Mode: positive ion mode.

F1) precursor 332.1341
s [>30%]: 108.0812 [C7H10N+] / 152.0707 [C8H10NO2+] / 314.1234 [C14H20NO7+] / 332.1342 [C14H22NO8+ precursor]. m [10-30%]: 84.0815 [C5H10N+] / 86.0971 [C5H12N+] / 124.0760 [C7H10NO+] / 129.1024 / 134.0601 [C8H8NO+] / 136.0757 [C8H10NO+] / 170.0811 [C8H12NO3+]. w [<10%]: 69.0343 [C4H5O+] / 72.0815 [C4H10N+] / 85.0291 [C4H5O2+] / 85.0848 / 98.9758 / 106.0656 [C7H8N+] / 123.0682 / 236.9576.
-> Tentatively Pyridoxine + O-Hex, Cc1ncc(COC2OC(CO)C(O)C(O)C2O)c(CO)c1O or a related isomer (C14H21NO8, [M+H]+). CE 27.5.
Structure candidates for C14H21NO8 [M+H]+, most likely first: Pyridoxine + O-Hex, Cc1ncc(COC2OC(CO)C(O)C(O)C2O)c(CO)c1O: 24% | Cc1ncc(COCC2OC(O)C(O)C(O)C2O)c(CO)c1O: 6% | Cc1ncc(COC2(CO)OC(CO)C(O)C2O)c(CO)c1O: 4% | other: 66%

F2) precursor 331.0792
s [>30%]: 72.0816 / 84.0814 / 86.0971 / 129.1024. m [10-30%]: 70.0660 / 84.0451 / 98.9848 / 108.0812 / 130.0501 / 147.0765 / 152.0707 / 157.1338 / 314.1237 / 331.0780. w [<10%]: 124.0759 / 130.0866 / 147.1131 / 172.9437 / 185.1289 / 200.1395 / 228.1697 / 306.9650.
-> Fragments with one fitting formula: 152.0707 C8H10NO2+, 147.0765 C5H11N2O3+, 130.0501 C5H8NO3+, 129.1024 C6H13N2O+, 108.0812 C7H10N+, 86.0971 C5H12N+, 84.0814 C5H10N+, 84.0451 C4H6NO+. No confident formula. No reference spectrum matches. CE 27.5.

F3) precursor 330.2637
s [>30%]: 312.2534 [C18H34NO3+] / 330.2638 [C18H36NO4+ precursor]. m [10-30%]: 55.0551 [C4H7+] / 72.0816 [C4H10N+] / 81.0706 [C6H9+] / 95.0861 [C7H11+] / 98.9847. w [<10%]: 57.0343 [C3H5O+] / 58.0660 [C3H8N+] / 67.0550 [C5H7+] / 69.0706 [C5H9+] / 70.0659 [C4H8N+] / 79.0549 [C6H7+] / 82.0659 [C5H8N+] / 83.0862 [C6H11+] / 84.0450 [C4H6NO+] / 84.0815 [C5H10N+] / 85.0893 / 86.0970 [C5H12N+] / 93.0707 [C7H9+] / 97.1017 [C7H13+] / 98.0970 [C6H12N+] / 100.1126 [C6H14N+] / 107.0859 [C8H11+] / 109.1017 [C8H13+] / 121.1015 [C9H13+] / 125.0966 [C8H13O+] / 130.0502 [C5H8NO3+] / 156.0840 / 157.1337 / 182.1542 [C11H20NO+] / 189.1123 [C9H17O4+] / 210.1492 / 226.1918 / 249.1854 [C16H25O2+] / 313.2574.
-> Ion C18H36NO4+, likely [M+H]+ of C18H35NO4; structure open. CE 27.5.

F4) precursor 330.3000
s [>30%]: 58.0660 [C3H8N+] / 312.2896 [C19H38NO2+]. m [10-30%]: 110.0968 [C7H12N+] / 330.3034 [C19H40NO3+ precursor]. w [<10%]: 57.0707 [C4H9+] / 95.0861 [C7H11+] / 294.2792 [C19H36NO+].
-> Ion C19H40NO3+, likely [M+H]+ of C19H39NO3; structure open. CE 27.5.

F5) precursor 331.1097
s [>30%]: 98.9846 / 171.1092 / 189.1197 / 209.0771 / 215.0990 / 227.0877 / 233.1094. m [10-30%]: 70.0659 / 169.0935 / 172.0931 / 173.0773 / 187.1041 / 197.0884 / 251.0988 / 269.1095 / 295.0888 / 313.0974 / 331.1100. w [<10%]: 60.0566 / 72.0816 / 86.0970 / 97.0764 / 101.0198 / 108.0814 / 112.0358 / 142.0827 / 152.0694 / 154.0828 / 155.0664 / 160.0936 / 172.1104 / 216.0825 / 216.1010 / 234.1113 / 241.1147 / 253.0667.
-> Precursor loses 2 H2O to 295.0888. Fragments with one fitting formula: 108.0814 C7H10N+, 97.0764 C5H9N2+. No confident formula. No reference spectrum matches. CE 27.5.

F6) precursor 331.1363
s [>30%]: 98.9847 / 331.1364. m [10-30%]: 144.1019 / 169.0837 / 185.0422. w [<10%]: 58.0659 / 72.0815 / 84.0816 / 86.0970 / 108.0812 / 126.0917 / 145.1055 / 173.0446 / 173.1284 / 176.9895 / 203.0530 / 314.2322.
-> Precursor loses C6H10O5 to 169.0837. Fragments with one fitting formula: 144.1019 C7H14NO2+, 126.0917 C7H12NO+, 86.0970 C5H12N+. No confident formula. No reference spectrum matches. CE 27.5.

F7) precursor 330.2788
s [>30%]: 58.0660 [C3H8N+] / 330.2805 [C22H36NO+ precursor]. m [10-30%]: 91.0548 [C7H7+] / 110.0968 [C7H12N+] / 312.2904. w [<10%]: 56.0504 [C3H6N+] / 72.0815 [C4H10N+] / 79.0549 [C6H7+] / 81.0705 [C6H9+] / 95.0860 [C7H11+] / 98.9846 / 117.0703 [C9H9+] / 294.2789.
-> Tentative composition C22H36NO+. CE 27.5.

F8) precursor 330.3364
s [>30%]: 58.0660 [C3H8N+] / 312.3258 [C20H42NO+] / 330.3362 [C20H44NO2+ precursor]. m [10-30%]: 72.0815 [C4H10N+] / 312.2895. w [<10%]: 55.0551 [C4H7+] / 57.0344 [C3H5O+] / 57.0708 [C4H9+] / 67.0550 [C5H7+] / 69.0707 [C5H9+] / 70.0659 [C4H8N+] / 71.0863 [C5H11+] / 81.0705 [C6H9+] / 83.0862 [C6H11+] / 84.0813 [C5H10N+] / 85.0892 / 86.0968 [C5H12N+] / 95.0861 [C7H11+] / 97.1018 [C7H13+] / 98.0969 [C6H12N+] / 98.9846 / 109.1014 [C8H13+] / 110.0969 [C7H12N+] / 294.2793 / 294.3154 [C20H40N+] / 313.3286.
-> Tentative composition C20H44NO2+. CE 27.5.
